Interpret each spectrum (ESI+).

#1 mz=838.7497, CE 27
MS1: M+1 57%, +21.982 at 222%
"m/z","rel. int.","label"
"81.069","14","C6H9+"
"95.085","19","C7H11+"
"109.100","17","C8H13+"
"123.116","11","C9H15+"
"146.981","23",""
"313.272","16","C19H37O3+"
"523.468","78","C33H63O4+"
"547.468","35",""
"551.499","100","C35H67O4+"
"565.478","92","C35H65O5+"
"575.499","22",""
"593.509","29","C37H69O5+"
"655.560","29",""
"779.550","12",""
Call: Best ion formula, uncertain: C51H100NO7+. Eluted at 14.2 min.

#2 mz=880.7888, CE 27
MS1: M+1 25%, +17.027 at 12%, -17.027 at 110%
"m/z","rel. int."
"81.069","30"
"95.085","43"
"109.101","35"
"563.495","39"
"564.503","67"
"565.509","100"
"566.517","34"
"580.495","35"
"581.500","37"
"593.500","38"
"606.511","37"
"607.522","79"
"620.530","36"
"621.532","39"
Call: Best ion formula, uncertain: C54H104NO7+. What was isolated is the M+2 isotope of that ion. Eluted at 14.2 min.

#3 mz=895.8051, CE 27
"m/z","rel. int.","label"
"95.085","19","C7H11+"
"319.222","100",""
"577.515","28",""
"578.518","41",""
"579.522","26",""
"580.525","22","C36H70NO4+"
"597.483","28","C34H65N2O6+"
"598.487","54",""
"599.498","27","C34H67N2O6+"
"600.503","29",""
"613.476","64","C34H65N2O7+"
"621.532","30","C34H73N2O7+"
"622.535","30","C38H72NO5+"
"639.491","96",""
Call: Best ion formula, uncertain: C54H107N2O7+. Another ion of the same compound would help confirm this. The spectrum may be mixed. Eluted at 14.2 min.

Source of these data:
Organism or sample type: Helicoverpa armigera
MS platform: Thermo Fusion Tribrid Orbitrap
Treatment: artificial diet (control)
Time: late response (48 h)
Medium: artificial diet
Material: whole larvae
Method: positive mode
Sample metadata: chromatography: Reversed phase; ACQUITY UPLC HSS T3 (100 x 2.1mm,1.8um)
Study: Metabolic and Lipidomic Trade-offs in Helicoverpa armigera: Dynamics Under Plant Protease Inhibitor-Induced Stress
